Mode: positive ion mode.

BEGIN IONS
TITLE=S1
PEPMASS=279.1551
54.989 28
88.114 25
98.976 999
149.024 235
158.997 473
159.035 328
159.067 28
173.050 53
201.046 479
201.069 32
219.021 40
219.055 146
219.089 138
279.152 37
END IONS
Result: Reads as calcium adduct ion (CaC10H27N2O4+). (p = 0.73). Elutes at 177 s.

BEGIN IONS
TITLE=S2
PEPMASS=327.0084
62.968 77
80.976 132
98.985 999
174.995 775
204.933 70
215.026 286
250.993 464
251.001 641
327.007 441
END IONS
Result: Best ion formula, uncertain: C9H19Cl3O4P+. Elutes at 177 s.

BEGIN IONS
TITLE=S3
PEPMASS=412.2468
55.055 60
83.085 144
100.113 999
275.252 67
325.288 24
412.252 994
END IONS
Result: Candidate ion formulas, none certain: C25H34NO4+ (80% of fragment height); C18H39NO7P+ (80% of fragment height). Fragments with one fitting formula: 100.113 C6H14N+, 83.085 C6H11+, 55.055 C4H7+. Elutes at 177 s.

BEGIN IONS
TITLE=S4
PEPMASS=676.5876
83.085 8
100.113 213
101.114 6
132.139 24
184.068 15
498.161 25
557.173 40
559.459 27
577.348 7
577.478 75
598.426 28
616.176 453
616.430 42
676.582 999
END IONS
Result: Fragments with one fitting formula: 132.139 C7H18NO+, 100.113 C6H14N+. Elutes at 178 s.

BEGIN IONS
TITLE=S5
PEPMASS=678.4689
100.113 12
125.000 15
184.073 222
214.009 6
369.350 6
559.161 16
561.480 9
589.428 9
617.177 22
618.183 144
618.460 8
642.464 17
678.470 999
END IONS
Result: Tentatively the lipid PC 27:1;O (C35H68NO9P, [M+H]+). (p = 0.66). Elutes at 178 s.
Peaks:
  678.470 C35H69NO9P+ precursor
  184.073 C5H15NO4P+
  125.000 C2H6O4P+
  100.113 C6H14N+

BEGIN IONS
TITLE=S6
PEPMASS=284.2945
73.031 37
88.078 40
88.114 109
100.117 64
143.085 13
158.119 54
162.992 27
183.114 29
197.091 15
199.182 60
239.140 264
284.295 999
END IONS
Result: Best ion formula, uncertain: C18H38NO+. Elutes at 179 s.

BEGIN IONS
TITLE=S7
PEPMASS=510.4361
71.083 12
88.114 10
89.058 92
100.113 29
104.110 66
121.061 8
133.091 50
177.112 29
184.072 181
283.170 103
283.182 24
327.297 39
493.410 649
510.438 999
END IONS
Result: Best ion formula, uncertain: C27H60NO7+. This spectrum alone may not be enough to confirm it. (p = 0.70). Elutes at 180 s.
Peaks:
  510.438 C27H60NO7+ precursor
  493.410 C27H57O7+
Chance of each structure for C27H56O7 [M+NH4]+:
  32% CCCCCCCCCCCCCCCOCCOCCOCCOCCOCCOCCO
  68% none of these

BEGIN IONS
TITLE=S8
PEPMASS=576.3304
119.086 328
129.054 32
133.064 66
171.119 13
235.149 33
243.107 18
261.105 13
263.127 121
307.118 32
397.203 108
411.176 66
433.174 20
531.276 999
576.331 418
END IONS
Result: Candidate ion formulas, none certain: C35H46NO6+ (80% of fragment height). Fragments with one fitting formula: 119.086 C9H11+. Elutes at 180 s.

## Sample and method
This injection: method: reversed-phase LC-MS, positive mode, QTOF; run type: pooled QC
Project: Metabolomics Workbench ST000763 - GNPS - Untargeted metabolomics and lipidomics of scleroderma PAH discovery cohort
